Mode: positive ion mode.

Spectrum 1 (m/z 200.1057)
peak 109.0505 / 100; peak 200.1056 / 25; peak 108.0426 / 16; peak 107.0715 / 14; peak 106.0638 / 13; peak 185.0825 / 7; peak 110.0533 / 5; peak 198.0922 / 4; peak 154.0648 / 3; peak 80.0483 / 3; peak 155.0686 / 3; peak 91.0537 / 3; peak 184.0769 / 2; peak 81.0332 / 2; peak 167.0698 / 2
Tentatively 3-(4-methylanilino)phenol, Cc1ccc(Nc2cccc(O)c2)cc1 or a related isomer (C13H13NO, [M+H]+). Likely class: Benzene and substituted derivatives. tR 337 s.
Annotated peaks: 106.0638 C7H8N+ loss of C6H6O | 108.0426 C6H6NO+ loss of C7H8 | 200.1056 C13H14NO+ (precursor)

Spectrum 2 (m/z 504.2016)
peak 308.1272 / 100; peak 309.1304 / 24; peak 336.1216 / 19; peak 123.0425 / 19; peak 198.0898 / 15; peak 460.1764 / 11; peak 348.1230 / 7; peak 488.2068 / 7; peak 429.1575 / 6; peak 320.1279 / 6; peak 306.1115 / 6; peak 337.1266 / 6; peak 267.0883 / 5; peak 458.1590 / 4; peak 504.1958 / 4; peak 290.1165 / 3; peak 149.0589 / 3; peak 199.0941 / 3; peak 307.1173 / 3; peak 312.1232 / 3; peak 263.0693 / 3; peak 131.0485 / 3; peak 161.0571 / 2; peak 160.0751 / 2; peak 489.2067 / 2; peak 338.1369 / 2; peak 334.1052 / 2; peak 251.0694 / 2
Formula candidates: C26H34NO7S+, score 0.13. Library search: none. tR 337 s.

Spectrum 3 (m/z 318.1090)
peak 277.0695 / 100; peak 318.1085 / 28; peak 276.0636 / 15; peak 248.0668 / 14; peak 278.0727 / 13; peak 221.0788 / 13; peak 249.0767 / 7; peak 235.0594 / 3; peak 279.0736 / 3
Likely formula C18H17NO3 ([M+Na]+, ion C18H17NNaO3+). Another ion of the same compound would help confirm this. tR 341 s.

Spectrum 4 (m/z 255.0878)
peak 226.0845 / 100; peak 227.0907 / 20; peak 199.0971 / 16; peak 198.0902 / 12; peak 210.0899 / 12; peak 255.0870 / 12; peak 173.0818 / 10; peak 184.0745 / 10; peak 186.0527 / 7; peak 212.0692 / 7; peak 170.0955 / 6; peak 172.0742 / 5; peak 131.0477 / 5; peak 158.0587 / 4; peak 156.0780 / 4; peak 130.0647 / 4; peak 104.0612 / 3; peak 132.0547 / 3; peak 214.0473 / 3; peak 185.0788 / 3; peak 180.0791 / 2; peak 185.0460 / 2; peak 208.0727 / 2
Likely calcium adduct ion: CaC9H17N3O3+. tR 341 s.

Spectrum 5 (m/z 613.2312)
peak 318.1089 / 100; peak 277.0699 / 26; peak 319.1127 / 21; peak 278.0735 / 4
Formula candidates: C25H41O17+, score 0.36. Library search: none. tR 343 s.

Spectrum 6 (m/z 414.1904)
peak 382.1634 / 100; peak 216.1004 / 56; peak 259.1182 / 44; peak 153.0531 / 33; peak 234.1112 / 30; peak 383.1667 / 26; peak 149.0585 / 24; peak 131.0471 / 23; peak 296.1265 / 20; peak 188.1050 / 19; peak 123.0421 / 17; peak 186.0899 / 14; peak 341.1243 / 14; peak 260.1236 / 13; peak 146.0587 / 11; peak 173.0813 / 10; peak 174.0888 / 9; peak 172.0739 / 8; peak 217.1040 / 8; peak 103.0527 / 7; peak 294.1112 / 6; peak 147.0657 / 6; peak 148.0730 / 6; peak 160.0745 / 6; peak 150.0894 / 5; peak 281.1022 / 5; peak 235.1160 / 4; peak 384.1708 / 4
Likely formula C23H27NO6 ([M+H]+, ion C23H28NO6+). tR 345 s.
Annotated peaks: 103.0527 C8H7+ | 146.0587 C9H8NO+ | 148.0730 C9H10NO+ | 149.0585 C9H9O2+ | 150.0894 C9H12NO+ | 153.0531 C8H9O3+ | 160.0745 C10H10NO+ | 172.0739 C11H10NO+ | 174.0888 C11H12NO+ | 186.0899 C12H12NO+ | 188.1050 C12H14NO+ | 216.1004 C13H14NO2+ loss of C10H14O4 | 234.1112 C13H16NO3+ loss of C10H12O3 | 294.1112 C18H16NO3+ loss of C5H12O3 | 296.1265 C18H18NO3+ loss of C5H10O3 | 382.1634 C22H24NO5+ loss of CH4O

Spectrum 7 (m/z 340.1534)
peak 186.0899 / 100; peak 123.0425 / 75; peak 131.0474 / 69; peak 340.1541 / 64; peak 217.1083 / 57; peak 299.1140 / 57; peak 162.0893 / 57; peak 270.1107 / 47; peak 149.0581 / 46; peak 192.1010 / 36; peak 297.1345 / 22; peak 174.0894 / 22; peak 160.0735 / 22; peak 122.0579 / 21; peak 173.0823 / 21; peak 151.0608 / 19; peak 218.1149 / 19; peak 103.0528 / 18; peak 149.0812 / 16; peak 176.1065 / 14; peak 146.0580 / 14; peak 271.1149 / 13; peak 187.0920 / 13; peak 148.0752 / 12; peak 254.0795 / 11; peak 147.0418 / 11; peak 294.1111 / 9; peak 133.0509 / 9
Likely formula C20H21NO4 ([M+H]+, ion C20H22NO4+). tR 347 s.
Annotated peaks: 103.0528 C8H7+ | 122.0579 C7H8NO+ | 146.0580 C9H8NO+ loss of C11H14O3 | 147.0418 C9H7O2+ loss of C11H15NO2 | 148.0752 C9H10NO+ loss of C11H12O3 | 149.0581 C9H9O2+ loss of C11H13NO2 | 160.0735 C10H10NO+ loss of C10H12O3 | 162.0893 C10H12NO+ loss of C10H10O3 | 174.0894 C11H12NO+ loss of C9H10O3 | 176.1065 C11H14NO+ loss of C9H8O3 | 186.0899 C12H12NO+ loss of C8H10O3 | 192.1010 C11H14NO2+ loss of C9H8O2 | 218.1149 C13H16NO2+ loss of C7H6O2 | 254.0795 C15H12NO3+ loss of C5H10O | 270.1107 C16H16NO3+ loss of C4H6O | 294.1111 C18H16NO3+ loss of C2H6O | 340.1541 C20H22NO4+ (precursor)

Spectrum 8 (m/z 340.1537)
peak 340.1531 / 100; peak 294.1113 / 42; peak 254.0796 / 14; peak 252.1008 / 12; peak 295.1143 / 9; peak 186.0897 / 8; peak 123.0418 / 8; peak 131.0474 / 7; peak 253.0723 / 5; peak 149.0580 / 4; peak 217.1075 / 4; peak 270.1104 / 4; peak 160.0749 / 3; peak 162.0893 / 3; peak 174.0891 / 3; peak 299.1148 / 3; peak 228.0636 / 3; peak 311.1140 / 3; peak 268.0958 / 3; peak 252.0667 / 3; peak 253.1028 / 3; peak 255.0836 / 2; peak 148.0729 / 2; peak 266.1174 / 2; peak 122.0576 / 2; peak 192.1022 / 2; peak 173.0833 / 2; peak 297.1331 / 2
Likely formula C20H21NO4 ([M+H]+, ion C20H22NO4+). tR 348 s.
Annotated peaks: 122.0576 C7H8NO+ | 148.0729 C9H10NO+ loss of C11H12O3 | 149.0580 C9H9O2+ loss of C11H13NO2 | 160.0749 C10H10NO+ loss of C10H12O3 | 162.0893 C10H12NO+ loss of C10H10O3 | 174.0891 C11H12NO+ loss of C9H10O3 | 186.0897 C12H12NO+ loss of C8H10O3 | 228.0636 C13H10NO3+ loss of C7H12O | 252.1008 C16H14NO2+ loss of C4H8O2 | 254.0796 C15H12NO3+ loss of C5H10O | 266.1174 C17H16NO2+ loss of C3H6O2 | 268.0958 C16H14NO3+ loss of C4H8O | 270.1104 C16H16NO3+ loss of C4H6O | 294.1113 C18H16NO3+ loss of C2H6O | 340.1531 C20H22NO4+ (precursor)

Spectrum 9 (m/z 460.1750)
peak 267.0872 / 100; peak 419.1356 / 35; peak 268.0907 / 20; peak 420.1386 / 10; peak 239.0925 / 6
Formula candidates: C27H26NO6+, score 0.11. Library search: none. tR 349 s.

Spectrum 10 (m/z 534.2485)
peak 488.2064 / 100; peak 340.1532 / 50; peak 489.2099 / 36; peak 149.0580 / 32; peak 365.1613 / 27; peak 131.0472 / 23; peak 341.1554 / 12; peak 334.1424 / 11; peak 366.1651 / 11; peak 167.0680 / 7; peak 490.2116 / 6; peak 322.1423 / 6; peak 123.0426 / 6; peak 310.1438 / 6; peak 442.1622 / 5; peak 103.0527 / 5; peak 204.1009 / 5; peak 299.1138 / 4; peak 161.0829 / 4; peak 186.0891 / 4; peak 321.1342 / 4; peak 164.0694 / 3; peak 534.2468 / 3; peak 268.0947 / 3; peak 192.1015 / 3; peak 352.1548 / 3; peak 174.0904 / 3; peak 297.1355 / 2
Ion formula probably C31H36NO7+. tR 354 s.
Annotated peaks: 103.0527 C8H7+ | 149.0580 C9H9O2+ | 167.0680 C9H11O3+ | 204.1009 C12H14NO2+ | 310.1438 C19H20NO3+ | 322.1423 C20H20NO3+ | 334.1424 C21H20NO3+ | 340.1532 C20H22NO4+ loss of C11H14O3 | 488.2064 C29H30NO6+ loss of C2H6O | 534.2468 C31H36NO7+ (precursor)

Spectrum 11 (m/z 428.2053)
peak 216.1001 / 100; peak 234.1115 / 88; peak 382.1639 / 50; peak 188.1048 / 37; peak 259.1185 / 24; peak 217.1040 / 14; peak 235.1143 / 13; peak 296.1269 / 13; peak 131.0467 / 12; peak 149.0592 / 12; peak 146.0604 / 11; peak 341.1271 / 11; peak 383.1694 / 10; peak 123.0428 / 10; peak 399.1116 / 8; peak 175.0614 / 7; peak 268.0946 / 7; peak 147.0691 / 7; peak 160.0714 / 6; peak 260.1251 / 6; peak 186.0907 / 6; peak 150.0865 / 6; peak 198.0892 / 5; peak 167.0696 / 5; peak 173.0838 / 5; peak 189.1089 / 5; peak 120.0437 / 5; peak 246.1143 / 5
Likely formula C24H29NO6 ([M+H]+, ion C24H30NO6+). tR 357 s.
Annotated peaks: 120.0437 C7H6NO+ | 149.0592 C9H9O2+ | 167.0696 C9H11O3+ | 186.0907 C12H12NO+ | 188.1048 C12H14NO+ | 198.0892 C13H12NO+ | 216.1001 C13H14NO2+ | 234.1115 C13H16NO3+ loss of C11H14O3 | 260.1251 C15H18NO3+ loss of C9H12O3 | 268.0946 C16H14NO3+ loss of C8H16O3 | 296.1269 C18H18NO3+ loss of C6H12O3 | 382.1639 C22H24NO5+ loss of C2H6O

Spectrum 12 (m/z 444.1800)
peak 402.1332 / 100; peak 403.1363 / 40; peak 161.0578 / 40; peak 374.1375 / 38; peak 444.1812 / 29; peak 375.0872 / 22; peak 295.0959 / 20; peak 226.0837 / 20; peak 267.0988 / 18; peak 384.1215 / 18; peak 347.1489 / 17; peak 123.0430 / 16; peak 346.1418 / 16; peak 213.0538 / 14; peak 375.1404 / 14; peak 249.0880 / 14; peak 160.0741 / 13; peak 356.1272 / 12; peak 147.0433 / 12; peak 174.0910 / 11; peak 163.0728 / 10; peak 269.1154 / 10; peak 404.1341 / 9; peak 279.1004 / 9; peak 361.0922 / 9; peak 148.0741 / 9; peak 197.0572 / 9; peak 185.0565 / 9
Neutral losses: C3H6 to 402.1332. Formula candidates: C27H26NO5+, score 0.41. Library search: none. tR 358 s.

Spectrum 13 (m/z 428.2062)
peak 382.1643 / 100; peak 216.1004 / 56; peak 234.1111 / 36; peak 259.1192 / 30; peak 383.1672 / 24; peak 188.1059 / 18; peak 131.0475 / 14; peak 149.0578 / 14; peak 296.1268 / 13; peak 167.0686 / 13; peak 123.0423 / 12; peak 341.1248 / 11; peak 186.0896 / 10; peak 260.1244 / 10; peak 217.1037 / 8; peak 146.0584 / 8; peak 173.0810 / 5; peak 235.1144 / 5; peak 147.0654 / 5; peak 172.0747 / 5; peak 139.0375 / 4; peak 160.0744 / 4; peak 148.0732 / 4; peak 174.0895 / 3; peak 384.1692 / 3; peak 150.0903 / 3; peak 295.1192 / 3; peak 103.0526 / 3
Likely formula C24H29NO6 ([M+H]+, ion C24H30NO6+). tR 360 s.
Annotated peaks: 146.0584 C9H8NO+ | 149.0578 C9H9O2+ | 167.0686 C9H11O3+ | 172.0747 C11H10NO+ | 186.0896 C12H12NO+ | 188.1059 C12H14NO+ | 216.1004 C13H14NO2+ | 234.1111 C13H16NO3+ loss of C11H14O3 | 296.1268 C18H18NO3+ loss of C6H12O3 | 382.1643 C22H24NO5+ loss of C2H6O

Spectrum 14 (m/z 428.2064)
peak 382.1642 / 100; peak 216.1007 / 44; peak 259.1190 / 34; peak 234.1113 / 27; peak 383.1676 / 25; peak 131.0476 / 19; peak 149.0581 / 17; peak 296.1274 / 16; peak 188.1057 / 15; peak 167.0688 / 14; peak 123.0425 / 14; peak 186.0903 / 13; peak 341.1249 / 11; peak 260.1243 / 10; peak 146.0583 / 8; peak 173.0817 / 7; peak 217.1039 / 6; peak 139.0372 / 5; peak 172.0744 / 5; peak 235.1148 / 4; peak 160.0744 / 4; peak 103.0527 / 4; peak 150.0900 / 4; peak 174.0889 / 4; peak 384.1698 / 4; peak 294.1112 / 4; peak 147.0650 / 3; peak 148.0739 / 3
Likely formula C24H29NO6 ([M+H]+, ion C24H30NO6+). tR 362 s.
Annotated peaks: 139.0372 C7H7O3+ | 146.0583 C9H8NO+ | 149.0581 C9H9O2+ | 160.0744 C10H10NO+ | 167.0688 C9H11O3+ | 172.0744 C11H10NO+ | 186.0903 C12H12NO+ | 188.1057 C12H14NO+ | 216.1007 C13H14NO2+ | 234.1113 C13H16NO3+ loss of C11H14O3 | 296.1274 C18H18NO3+ loss of C6H12O3 | 382.1642 C22H24NO5+ loss of C2H6O

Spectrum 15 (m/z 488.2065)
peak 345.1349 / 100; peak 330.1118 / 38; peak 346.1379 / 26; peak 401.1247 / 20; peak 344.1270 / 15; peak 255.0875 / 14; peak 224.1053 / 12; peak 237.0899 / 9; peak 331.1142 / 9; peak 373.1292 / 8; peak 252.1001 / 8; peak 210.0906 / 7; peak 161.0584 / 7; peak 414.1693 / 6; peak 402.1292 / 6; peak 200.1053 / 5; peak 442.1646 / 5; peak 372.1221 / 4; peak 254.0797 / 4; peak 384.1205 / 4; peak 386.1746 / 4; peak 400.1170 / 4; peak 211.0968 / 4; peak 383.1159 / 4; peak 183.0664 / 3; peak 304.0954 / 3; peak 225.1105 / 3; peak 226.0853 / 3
Ion formula probably C29H30NO6+. tR 363 s.
Annotated peaks: 161.0584 C10H9O2+ | 200.1053 C13H14NO+ | 210.0906 C14H12NO+ | 224.1053 C15H14NO+ | 237.0899 C16H13O2+ | 252.1001 C16H14NO2+ | 254.0797 C15H12NO3+ | 330.1118 C21H16NO3+ loss of C8H14O3 | 344.1270 C22H18NO3+ loss of C7H12O3 | 372.1221 C23H18NO4+ loss of C6H12O2 | 384.1205 C24H18NO4+ loss of C5H12O2 | 414.1693 C26H24NO4+ loss of C3H6O2 | 442.1646 C27H24NO5+ loss of C2H6O

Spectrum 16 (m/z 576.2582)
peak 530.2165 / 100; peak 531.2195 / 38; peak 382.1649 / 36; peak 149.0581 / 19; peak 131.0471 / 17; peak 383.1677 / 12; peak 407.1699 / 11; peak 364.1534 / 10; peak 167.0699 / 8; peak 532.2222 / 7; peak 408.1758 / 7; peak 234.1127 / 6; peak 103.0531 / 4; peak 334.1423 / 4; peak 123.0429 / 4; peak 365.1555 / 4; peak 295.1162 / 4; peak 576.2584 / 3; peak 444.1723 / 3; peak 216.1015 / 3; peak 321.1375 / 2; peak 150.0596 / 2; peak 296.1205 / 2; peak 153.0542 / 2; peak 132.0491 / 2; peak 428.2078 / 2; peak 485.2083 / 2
Neutral losses: C2H6O to 530.2165. Formula candidates: C33H38NO8+, score 0.10. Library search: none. tR 364 s.

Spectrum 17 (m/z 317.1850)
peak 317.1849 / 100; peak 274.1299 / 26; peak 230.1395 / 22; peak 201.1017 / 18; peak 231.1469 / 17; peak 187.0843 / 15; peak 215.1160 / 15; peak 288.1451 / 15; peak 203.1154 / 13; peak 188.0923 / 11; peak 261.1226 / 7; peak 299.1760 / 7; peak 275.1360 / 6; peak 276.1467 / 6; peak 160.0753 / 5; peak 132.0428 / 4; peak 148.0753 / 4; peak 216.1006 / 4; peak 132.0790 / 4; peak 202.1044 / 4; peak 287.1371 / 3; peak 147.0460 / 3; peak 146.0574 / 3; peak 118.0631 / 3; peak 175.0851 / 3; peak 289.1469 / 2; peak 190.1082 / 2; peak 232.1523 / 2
Likely formula C18H24N2O3 ([M+H]+, ion C18H25N2O3+). tR 365 s.
Annotated peaks: 118.0631 C8H8N+ loss of C10H17NO3 | 132.0428 C8H6NO+ loss of C10H19NO2 | 132.0790 C9H10N+ loss of C9H15NO3 | 146.0574 C9H8NO+ loss of C9H17NO2 | 148.0753 C9H10NO+ loss of C9H15NO2 | 160.0753 C10H10NO+ loss of C8H15NO2 | 175.0851 C10H11N2O+ loss of C8H14O2 | 187.0843 C11H11N2O+ loss of C7H14O2 | 201.1017 C12H13N2O+ loss of C6H12O2 | 203.1154 C12H15N2O+ loss of C6H10O2 | 215.1160 C13H15N2O+ loss of C5H10O2 | 216.1006 C13H14NO2+ loss of C5H11NO | 231.1469 C14H19N2O+ loss of C4H6O2 | 261.1226 C14H17N2O3+ loss of C4H8 | 287.1371 C16H19N2O3+ loss of C2H6 | 317.1849 C18H25N2O3+ (precursor)

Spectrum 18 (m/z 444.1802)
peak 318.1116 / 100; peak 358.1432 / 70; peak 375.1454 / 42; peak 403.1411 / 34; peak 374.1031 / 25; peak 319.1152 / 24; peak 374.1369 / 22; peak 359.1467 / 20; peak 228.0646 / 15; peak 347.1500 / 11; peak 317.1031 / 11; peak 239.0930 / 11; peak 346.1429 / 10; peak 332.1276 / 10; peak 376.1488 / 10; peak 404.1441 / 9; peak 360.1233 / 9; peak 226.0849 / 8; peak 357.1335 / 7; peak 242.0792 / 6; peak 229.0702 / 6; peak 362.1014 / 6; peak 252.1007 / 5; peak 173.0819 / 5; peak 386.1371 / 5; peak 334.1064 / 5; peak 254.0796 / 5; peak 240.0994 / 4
Formula candidates: C24H30NO5S+, score 0.17. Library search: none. tR 366 s.

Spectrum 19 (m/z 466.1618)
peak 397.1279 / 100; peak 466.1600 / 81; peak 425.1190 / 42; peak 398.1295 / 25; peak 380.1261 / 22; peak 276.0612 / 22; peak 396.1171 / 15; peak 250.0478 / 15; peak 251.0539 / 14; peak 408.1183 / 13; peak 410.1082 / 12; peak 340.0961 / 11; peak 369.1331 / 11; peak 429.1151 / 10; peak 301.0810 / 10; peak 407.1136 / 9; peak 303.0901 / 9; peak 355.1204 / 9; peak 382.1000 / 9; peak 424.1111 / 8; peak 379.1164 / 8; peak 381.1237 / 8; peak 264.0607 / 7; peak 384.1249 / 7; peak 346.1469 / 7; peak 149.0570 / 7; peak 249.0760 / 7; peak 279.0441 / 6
Formula candidates: C29H24NO5+, score 0.20. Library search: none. tR 368 s.

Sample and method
Source given for the study: food metagenome
Instrument: maXis
Method: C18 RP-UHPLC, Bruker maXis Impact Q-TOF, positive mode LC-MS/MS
Extract: ethanol
Material: food and beverage
Title: Global Foodomics dataset 3500
